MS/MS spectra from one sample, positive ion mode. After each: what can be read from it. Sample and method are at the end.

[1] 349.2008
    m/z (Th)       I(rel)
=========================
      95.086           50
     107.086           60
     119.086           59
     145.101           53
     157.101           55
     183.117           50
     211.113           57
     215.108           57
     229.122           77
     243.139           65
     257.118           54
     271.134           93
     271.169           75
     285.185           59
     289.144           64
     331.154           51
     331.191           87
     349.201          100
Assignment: Likely formula C20H28O5 ([M+H]+, ion C20H29O5+). Estimated probability 0.83. tR 8.7 min.
Peaks:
  349.201 precursor
  331.191 C20H27O4+ (loss of H2O)
  289.144 C17H21O4+ (loss of C3H8O)
  285.185 C19H25O2+ (loss of CH2O2 + H2O)
  271.169 C18H23O2+ (loss of C2H6O3)
  271.134 C17H19O3+ (loss of C3H10O2)
  229.122 C15H17O2+
  215.108 C14H15O2+
  183.117 C14H15+
  157.101 C12H13+
  119.086 C9H11+
  107.086 C8H11+
  95.086 C7H11+

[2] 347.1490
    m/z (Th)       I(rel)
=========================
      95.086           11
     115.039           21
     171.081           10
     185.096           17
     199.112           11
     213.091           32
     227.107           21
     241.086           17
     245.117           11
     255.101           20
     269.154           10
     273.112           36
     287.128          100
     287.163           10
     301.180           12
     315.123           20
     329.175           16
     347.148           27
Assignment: Ion formula probably C19H23O6+. Estimated probability 0.75. tR 8.7 min.
Peaks:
  347.148 precursor
  315.123 C18H19O5+ (loss of CH4O)
  287.128 C17H19O4+ (loss of C2H4O2)
  273.112 C16H17O4+ (loss of C3H6O2)
  269.154 C18H21O2+ (loss of CH2O4)
  255.101 C16H15O3+ (loss of C3H8O3)
  245.117 C15H17O3+
  241.086 C15H13O3+
  227.107 C15H15O2+
  213.091 C14H13O2+
  199.112 C14H15O+
  185.096 C13H13O+
  171.081 C12H11O+
  115.039 C5H7O3+
  95.086 C7H11+

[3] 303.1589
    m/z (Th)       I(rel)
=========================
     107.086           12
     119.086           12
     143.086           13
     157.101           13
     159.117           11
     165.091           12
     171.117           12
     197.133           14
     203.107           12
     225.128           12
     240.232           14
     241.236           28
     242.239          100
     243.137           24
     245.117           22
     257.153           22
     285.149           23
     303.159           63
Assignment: Composition C18H23O4+; not identified further. Estimated probability 0.99. tR 8.8 min.
Peaks:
  303.159 precursor
  285.149 C18H21O3+ (loss of H2O)
  257.153 C17H21O2+ (loss of CH2O2)
  245.117 C15H17O3+ (loss of C3H6O)
  243.137 C16H19O2+ (loss of C2H4O2)
  225.128 C16H17O+ (loss of C2H6O3)
  203.107 C13H15O2+
  197.133 C15H17+
  171.117 C13H15+
  165.091 C10H13O2+
  159.117 C12H15+
  157.101 C12H13+
  143.086 C11H11+
  119.086 C9H11+
  107.086 C8H11+

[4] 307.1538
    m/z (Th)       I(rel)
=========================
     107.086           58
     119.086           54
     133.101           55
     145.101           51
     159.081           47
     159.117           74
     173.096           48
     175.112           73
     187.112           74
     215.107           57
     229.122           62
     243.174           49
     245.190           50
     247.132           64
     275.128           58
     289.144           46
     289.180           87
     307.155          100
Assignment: Composition C17H23O5+; not identified further. Estimated probability 1.00. tR 8.8 min.
Peaks:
  307.155 precursor
  289.144 C17H21O4+ (loss of H2O)
  275.128 C16H19O4+ (loss of CH4O)
  229.122 C15H17O2+ (loss of C2H6O3)
  215.107 C14H15O2+ (loss of C3H8O3)
  187.112 C13H15O+
  175.112 C12H15O+
  173.096 C12H13O+
  159.117 C12H15+
  159.081 C11H11O+
  133.101 C10H13+
  119.086 C9H11+
  107.086 C8H11+

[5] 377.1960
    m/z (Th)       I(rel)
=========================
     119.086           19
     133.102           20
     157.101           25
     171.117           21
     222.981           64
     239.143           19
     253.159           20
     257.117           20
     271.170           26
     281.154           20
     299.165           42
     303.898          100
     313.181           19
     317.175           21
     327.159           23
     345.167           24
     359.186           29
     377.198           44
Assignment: Likely formula C21H28O6 ([M+H]+, ion C21H29O6+). Estimated probability 0.91. tR 8.9 min.
Peaks:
  377.198 precursor
  359.186 C21H27O5+ (loss of H2O)
  327.159 C20H23O4+ (loss of CH6O2)
  317.175 C19H25O4+ (loss of C2H4O2)
  313.181 C20H25O3+ (loss of CH2O2 + H2O)
  299.165 C19H23O3+ (loss of C2H6O3)
  281.154 C19H21O2+ (loss of C2H8O4)
  271.170 C18H23O2+
  257.117 C16H17O3+
  253.159 C18H21O+
  239.143 C17H19O+
  171.117 C13H15+
  157.101 C12H13+
  133.102 C10H13+
  119.086 C9H11+

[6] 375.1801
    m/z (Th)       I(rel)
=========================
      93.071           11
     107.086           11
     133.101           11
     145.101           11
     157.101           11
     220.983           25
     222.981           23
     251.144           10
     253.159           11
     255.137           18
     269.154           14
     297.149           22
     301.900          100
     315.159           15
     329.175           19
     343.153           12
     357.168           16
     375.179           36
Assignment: Ion formula probably C21H27O6+. tR 8.9 min.

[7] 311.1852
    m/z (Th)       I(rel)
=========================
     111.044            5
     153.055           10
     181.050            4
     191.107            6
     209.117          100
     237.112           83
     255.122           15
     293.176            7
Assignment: Likely formula C17H26O5 ([M+H]+, ion C17H27O5+). Estimated probability 0.82. tR 9.2 min.
Peaks:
  293.176 C17H25O4+ (loss of H2O)
  255.122 C13H19O5+ (loss of C4H8)
  237.112 C13H17O4+ (loss of C4H10O)
  209.117 C12H17O3+
  191.107 C12H15O2+
  181.050 C9H9O4+
  153.055 C8H9O3+
  111.044 C6H7O2+

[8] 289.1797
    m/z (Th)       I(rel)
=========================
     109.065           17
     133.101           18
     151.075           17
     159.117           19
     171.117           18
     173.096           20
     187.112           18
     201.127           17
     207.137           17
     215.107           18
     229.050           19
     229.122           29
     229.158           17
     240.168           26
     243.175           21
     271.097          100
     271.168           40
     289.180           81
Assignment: Composition C18H25O3+; not identified further. Estimated probability 1.00. tR 9.3 min.
Peaks:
  289.180 precursor
  243.175 C17H23O+ (loss of CH2O2)
  229.122 C15H17O2+ (loss of C3H8O)
  215.107 C14H15O2+ (loss of C4H10O)
  201.127 C14H17O+ (loss of C4H8O2)
  187.112 C13H15O+
  173.096 C12H13O+
  171.117 C13H15+
  159.117 C12H15+
  151.075 C9H11O2+
  133.101 C10H13+
  109.065 C7H9O+

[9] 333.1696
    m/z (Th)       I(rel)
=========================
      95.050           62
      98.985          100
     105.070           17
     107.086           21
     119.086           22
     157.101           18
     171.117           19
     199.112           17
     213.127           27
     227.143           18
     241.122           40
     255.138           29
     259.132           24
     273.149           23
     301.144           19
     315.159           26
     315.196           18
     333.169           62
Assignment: Composition C19H25O5+; not identified further. Estimated probability 1.00. tR 9.3 min.
Peaks:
  333.169 precursor
  315.159 C19H23O4+ (loss of H2O)
  301.144 C18H21O4+ (loss of CH4O)
  273.149 C17H21O3+ (loss of C2H4O2)
  255.138 C17H19O2+ (loss of C2H6O3)
  241.122 C16H17O2+ (loss of C3H8O3)
  227.143 C16H19O+
  213.127 C15H17O+
  199.112 C14H15O+
  171.117 C13H15+
  157.101 C12H13+
  119.086 C9H11+
  107.086 C8H11+
  105.070 C8H9+
  95.050 C6H7O+

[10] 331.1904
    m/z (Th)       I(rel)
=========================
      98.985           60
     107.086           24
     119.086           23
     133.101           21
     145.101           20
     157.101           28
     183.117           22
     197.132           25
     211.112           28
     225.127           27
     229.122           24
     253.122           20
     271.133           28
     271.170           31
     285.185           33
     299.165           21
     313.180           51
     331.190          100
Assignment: Composition C20H27O4+; not identified further. Estimated probability 1.00. tR 9.4 min.
Peaks:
  331.190 precursor
  313.180 C20H25O3+ (loss of H2O)
  299.165 C19H23O3+ (loss of CH4O)
  285.185 C19H25O2+ (loss of CH2O2)
  271.170 C18H23O2+ (loss of C2H4O2)
  271.133 C17H19O3+ (loss of C3H8O)
  253.122 C17H17O2+ (loss of C3H10O2)
  229.122 C15H17O2+
  225.127 C16H17O+
  211.112 C15H15O+
  197.132 C15H17+
  183.117 C14H15+
  157.101 C12H13+
  133.101 C10H13+
  119.086 C9H11+
  107.086 C8H11+

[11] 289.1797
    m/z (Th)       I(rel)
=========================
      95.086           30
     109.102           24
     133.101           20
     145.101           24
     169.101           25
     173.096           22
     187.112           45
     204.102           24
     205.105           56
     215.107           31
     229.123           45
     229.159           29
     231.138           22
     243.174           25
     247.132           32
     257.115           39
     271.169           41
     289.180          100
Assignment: Composition C18H25O3+; not identified further. Estimated probability 0.96. tR 9.9 min.
Peaks:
  289.180 precursor
  271.169 C18H23O2+ (loss of H2O)
  247.132 C15H19O3+ (loss of C3H6)
  243.174 C17H23O+ (loss of CH2O2)
  231.138 C15H19O2+ (loss of C3H6O)
  229.159 C16H21O+ (loss of C2H4O2)
  229.123 C15H17O2+ (loss of C3H8O)
  215.107 C14H15O2+ (loss of C4H10O)
  187.112 C13H15O+
  173.096 C12H13O+
  169.101 C13H13+
  133.101 C10H13+
  109.102 C8H13+
  95.086 C7H11+

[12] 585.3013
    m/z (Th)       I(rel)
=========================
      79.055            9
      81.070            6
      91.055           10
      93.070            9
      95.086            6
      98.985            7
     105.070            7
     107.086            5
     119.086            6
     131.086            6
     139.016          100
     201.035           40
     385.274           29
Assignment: Ion formula probably C29H47NO9P+. What was isolated is the M+1 isotope of that ion. Estimated probability 0.68. tR 9.9 min.

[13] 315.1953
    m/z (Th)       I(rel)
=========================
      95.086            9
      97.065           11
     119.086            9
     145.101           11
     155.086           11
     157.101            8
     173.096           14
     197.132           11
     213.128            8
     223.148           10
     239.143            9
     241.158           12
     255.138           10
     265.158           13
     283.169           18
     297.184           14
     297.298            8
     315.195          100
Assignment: Composition C20H27O3+; not identified further. Estimated probability 0.99. tR 10.1 min.
Peaks:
  315.195 precursor
  265.158 C19H21O+ (loss of CH6O2)
  255.138 C17H19O2+ (loss of C3H8O)
  241.158 C17H21O+ (loss of C3H6O2)
  239.143 C17H19O+ (loss of C3H8O2)
  223.148 C17H19+ (loss of C3H8O3)
  213.128 C15H17O+
  197.132 C15H17+
  173.096 C12H13O+
  157.101 C12H13+
  155.086 C12H11+
  119.086 C9H11+
  97.065 C6H9O+
  95.086 C7H11+
Candidates, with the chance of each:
  0.26 COC1=CC2C3CCC(=O)C3(C)CCC2C2(C)CCC(=O)C=C12 as [M+H]+
  0.09 COC1=C2C=CC3C4CCC(=O)C4(C)CCC3C2(C)CCC1=O as [M+H]+
  0.06 COC1=C2C(O)CC3C4CCC(=O)C4(C)CCC3C2(C)CCC1=O as [M+H-H2O]+
  0.59 other

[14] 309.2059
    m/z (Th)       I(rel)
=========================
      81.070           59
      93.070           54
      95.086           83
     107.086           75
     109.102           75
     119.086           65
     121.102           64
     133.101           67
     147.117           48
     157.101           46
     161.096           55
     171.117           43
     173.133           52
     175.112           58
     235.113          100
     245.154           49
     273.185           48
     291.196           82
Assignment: Composition C18H29O4+; not identified further. Estimated probability 0.99. tR 10.1 min.
Peaks:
  291.196 C18H27O3+ (loss of H2O)
  273.185 C18H25O2+ (loss of 2 H2O)
  245.154 C16H21O2+ (loss of C2H8O2)
  175.112 C12H15O+
  173.133 C13H17+
  161.096 C11H13O+
  157.101 C12H13+
  147.117 C11H15+
  133.101 C10H13+
  121.102 C9H13+
  119.086 C9H11+
  109.102 C8H13+
  107.086 C8H11+
  95.086 C7H11+
  93.070 C7H9+
  81.070 C6H9+

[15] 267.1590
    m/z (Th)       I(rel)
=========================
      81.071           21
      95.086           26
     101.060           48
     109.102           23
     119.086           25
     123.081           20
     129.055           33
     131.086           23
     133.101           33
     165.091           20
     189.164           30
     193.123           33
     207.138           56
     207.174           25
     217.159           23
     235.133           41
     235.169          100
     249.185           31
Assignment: Composition C15H23O4+; not identified further. Estimated probability 1.00. tR 10.1 min.
Peaks:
  235.133 C14H19O3+ (loss of CH4O)
  207.138 C13H19O2+ (loss of C2H4O2)
  193.123 C12H17O2+ (loss of C3H6O2)
  189.164 C14H21+ (loss of CH2O4)
  165.091 C10H13O2+
  133.101 C10H13+
  131.086 C10H11+
  129.055 C6H9O3+
  123.081 C8H11O+
  119.086 C9H11+
  109.102 C8H13+
  101.060 C5H9O2+
  95.086 C7H11+
  81.071 C6H9+

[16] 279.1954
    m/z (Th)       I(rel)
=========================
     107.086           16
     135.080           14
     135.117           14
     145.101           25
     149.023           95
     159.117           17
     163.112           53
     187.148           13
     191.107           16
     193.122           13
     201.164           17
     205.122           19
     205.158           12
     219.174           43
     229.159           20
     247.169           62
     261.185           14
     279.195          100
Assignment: Composition C17H27O3+; not identified further. Estimated probability 1.00. tR 10.1 min.
Peaks:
  279.195 precursor
  261.185 C17H25O2+ (loss of H2O)
  247.169 C16H23O2+ (loss of CH4O)
  229.159 C16H21O+ (loss of CH6O2)
  219.174 C15H23O+ (loss of C2H4O2)
  205.158 C14H21O+ (loss of C3H6O2)
  205.122 C13H17O2+ (loss of C4H10O)
  201.164 C15H21+ (loss of C2H6O3)
  193.122 C12H17O2+ (loss of C5H10O)
  191.107 C12H15O2+ (loss of C5H12O)
  187.148 C14H19+ (loss of C3H8O3)
  163.112 C11H15O+
  159.117 C12H15+
  135.117 C10H15+
  135.080 C9H11O+
  107.086 C8H11+

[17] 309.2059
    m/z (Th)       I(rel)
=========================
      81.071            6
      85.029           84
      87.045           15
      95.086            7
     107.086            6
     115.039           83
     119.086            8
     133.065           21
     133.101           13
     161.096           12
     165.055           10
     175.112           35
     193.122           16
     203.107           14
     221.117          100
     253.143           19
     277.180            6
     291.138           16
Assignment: Likely formula C18H28O4 ([M+H]+, ion C18H29O4+). Estimated probability 0.82. tR 10.3 min.
Peaks:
  277.180 C17H25O3+ (loss of CH4O)
  253.143 C14H21O4+ (loss of C4H8)
  221.117 C13H17O3+ (loss of C5H12O)
  193.122 C12H17O2+
  175.112 C12H15O+
  165.055 C9H9O3+
  161.096 C11H13O+
  133.101 C10H13+
  133.065 C9H9O+
  119.086 C9H11+
  115.039 C5H7O3+
  107.086 C8H11+
  95.086 C7H11+
  87.045 C4H7O2+
  85.029 C4H5O2+
  81.071 C6H9+

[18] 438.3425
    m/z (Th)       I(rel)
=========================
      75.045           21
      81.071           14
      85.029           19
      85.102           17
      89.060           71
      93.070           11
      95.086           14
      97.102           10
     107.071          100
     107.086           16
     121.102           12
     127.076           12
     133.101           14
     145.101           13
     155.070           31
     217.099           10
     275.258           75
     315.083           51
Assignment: Likely formula C22H44O7 ([M+NH4]+, ion C22H48NO7+). This scan alone may not settle the call. Estimated probability 0.83. tR 10.4 min.
Peaks:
  275.258 C16H35O3+
  155.070 C8H11O3+
  133.101 C10H13+
  127.076 C7H11O2+
  121.102 C9H13+
  107.086 C8H11+
  107.071 C4H11O3+
  97.102 C7H13+
  95.086 C7H11+
  93.070 C7H9+
  89.060 C4H9O2+
  85.102 C6H13+
  85.029 C4H5O2+
  81.071 C6H9+
  75.045 C3H7O2+
Candidates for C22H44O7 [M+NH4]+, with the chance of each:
  0.13 CCCCCCCCCCCC(=O)OCCOCCOCCOCCOCCO
  0.87 other

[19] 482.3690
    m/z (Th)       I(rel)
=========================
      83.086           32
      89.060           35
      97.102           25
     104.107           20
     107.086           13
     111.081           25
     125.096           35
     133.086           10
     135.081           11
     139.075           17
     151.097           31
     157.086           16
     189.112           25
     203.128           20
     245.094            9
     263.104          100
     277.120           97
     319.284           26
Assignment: Ion formula probably C24H52NO8+. This scan alone may not settle the call. Estimated probability 0.84. tR 10.5 min.
Peaks:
  319.284 C18H39O4+
  203.128 C10H19O4+
  189.112 C9H17O4+
  157.086 C8H13O3+
  151.097 C6H15O4+
  139.075 C8H11O2+
  135.081 C9H11O+
  133.086 C6H13O3+
  125.096 C8H13O+
  111.081 C7H11O+
  107.086 C8H11+
  97.102 C7H13+
  89.060 C4H9O2+
  83.086 C6H11+

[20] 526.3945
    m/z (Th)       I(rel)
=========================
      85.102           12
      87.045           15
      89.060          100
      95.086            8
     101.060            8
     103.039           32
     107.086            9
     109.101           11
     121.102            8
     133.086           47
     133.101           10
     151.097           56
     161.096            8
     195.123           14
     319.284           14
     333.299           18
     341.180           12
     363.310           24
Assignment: Ion formula probably C26H56NO9+. Estimated probability 0.57. tR 10.5 min.
Peaks:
  363.310 C20H43O5+
  319.284 C18H39O4+
  195.123 C8H19O5+
  161.096 C11H13O+
  151.097 C6H15O4+
  133.101 C10H13+
  133.086 C6H13O3+
  121.102 C9H13+
  109.101 C8H13+
  107.086 C8H11+
  103.039 C4H7O3+
  101.060 C5H9O2+
  95.086 C7H11+
  89.060 C4H9O2+
  87.045 C4H7O2+
  85.102 C6H13+

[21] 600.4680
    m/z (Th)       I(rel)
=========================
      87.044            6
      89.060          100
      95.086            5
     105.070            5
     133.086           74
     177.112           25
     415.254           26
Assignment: Likely Polidocanol, CCCCCCCCCCCCOCCOCCOCCOCCOCCOCCOCCOCCOCCO or a close isomer (C30H62O10, [M+NH4]+). Estimated probability 0.83. tR 10.6 min.
Peaks:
  415.254 C18H39O10+
  177.112 C8H17O4+
  133.086 C6H13O3+
  105.070 C8H9+
  95.086 C7H11+
  89.060 C4H9O2+
  87.044 C4H7O2+
Candidates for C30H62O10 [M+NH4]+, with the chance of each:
  0.83 Polidocanol, CCCCCCCCCCCCOCCOCCOCCOCCOCCOCCOCCOCCOCCO
  0.17 other

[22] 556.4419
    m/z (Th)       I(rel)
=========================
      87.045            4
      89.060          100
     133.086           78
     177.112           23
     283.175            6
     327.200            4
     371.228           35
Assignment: Likely Octaethylene glycol monododecyl ether, CCCCCCCCCCCCOCCOCCOCCOCCOCCOCCOCCOCCO or a close isomer (C28H58O9, [M+NH4]+). Likely class: Organooxygen compounds. Estimated probability 0.73. tR 10.6 min.
Peaks:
  371.228 C16H35O9+
  283.175 C12H27O7+
  177.112 C8H17O4+
  133.086 C6H13O3+
  89.060 C4H9O2+
  87.045 C4H7O2+
Candidates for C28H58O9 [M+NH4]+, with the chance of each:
  0.73 Octaethylene glycol monododecyl ether, CCCCCCCCCCCCOCCOCCOCCOCCOCCOCCOCCOCCO
  0.27 other

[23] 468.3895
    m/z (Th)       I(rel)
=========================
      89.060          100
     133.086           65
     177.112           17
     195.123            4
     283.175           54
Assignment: Likely formula C24H50O7 ([M+NH4]+, ion C24H54NO7+). Estimated probability 0.84. tR 10.6 min.
Peaks:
  283.175 C12H27O7+
  195.123 C8H19O5+
Candidates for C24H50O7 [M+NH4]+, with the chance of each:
  0.38 Hexaethylene glycol monododecyl ether, CCCCCCCCCCCCOCCOCCOCCOCCOCCOCCO
  0.05 CCCCCCCCCCC(C)OCCOCCOCCOCCOCCOCCO (in silico)
  0.57 other

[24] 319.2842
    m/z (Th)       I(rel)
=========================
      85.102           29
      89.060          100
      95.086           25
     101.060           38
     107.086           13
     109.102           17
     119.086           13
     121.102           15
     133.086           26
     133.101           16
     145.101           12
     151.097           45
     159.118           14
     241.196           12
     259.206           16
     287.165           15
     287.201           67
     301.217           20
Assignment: Likely Triethylene Glycol Monododecyl Ether, CCCCCCCCCCCCOCCOCCOCCO or a close isomer (C18H38O4, [M+H]+). Estimated probability 0.70. tR 10.7 min.
Peaks:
  151.097 C6H15O4+
  133.101 C10H13+
  121.102 C9H13+
  119.086 C9H11+
  109.102 C8H13+
  107.086 C8H11+
  101.060 C5H9O2+
  95.086 C7H11+
  85.102 C6H13+

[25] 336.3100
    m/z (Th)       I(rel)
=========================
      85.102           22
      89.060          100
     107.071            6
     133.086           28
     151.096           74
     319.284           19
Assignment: Likely Triethylene Glycol Monododecyl Ether, CCCCCCCCCCCCOCCOCCOCCO or a close isomer (C18H38O4, [M+NH4]+). Estimated probability 0.72. tR 10.8 min.
Peaks:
  319.284 C18H39O4+ (loss of NH3)
  151.096 C6H15O4+
  107.071 C4H11O3+
  85.102 C6H13+
Candidates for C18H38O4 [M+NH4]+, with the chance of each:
  0.72 Triethylene Glycol Monododecyl Ether, CCCCCCCCCCCCOCCOCCOCCO
  0.06 2-[2-[2-(10-methylundecoxy)ethoxy]ethoxy]ethanol, CC(C)CCCCCCCCCOCCOCCOCCO
  0.05 2-[2-[2-(3-methylundecoxy)ethoxy]ethoxy]ethanol, CCCCCCCCC(C)CCOCCOCCOCCO
  0.04 2-[2-[2-(9-methylundecoxy)ethoxy]ethoxy]ethanol, CCC(C)CCCCCCCCOCCOCCOCCO
  0.03 2-[2-[2-(5-methylundecoxy)ethoxy]ethoxy]ethanol, CCCCCCC(C)CCCCOCCOCCOCCO
  0.10 other

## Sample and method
Source given for the study: environmental samples
Mass spectrometer: Q Exactive
Study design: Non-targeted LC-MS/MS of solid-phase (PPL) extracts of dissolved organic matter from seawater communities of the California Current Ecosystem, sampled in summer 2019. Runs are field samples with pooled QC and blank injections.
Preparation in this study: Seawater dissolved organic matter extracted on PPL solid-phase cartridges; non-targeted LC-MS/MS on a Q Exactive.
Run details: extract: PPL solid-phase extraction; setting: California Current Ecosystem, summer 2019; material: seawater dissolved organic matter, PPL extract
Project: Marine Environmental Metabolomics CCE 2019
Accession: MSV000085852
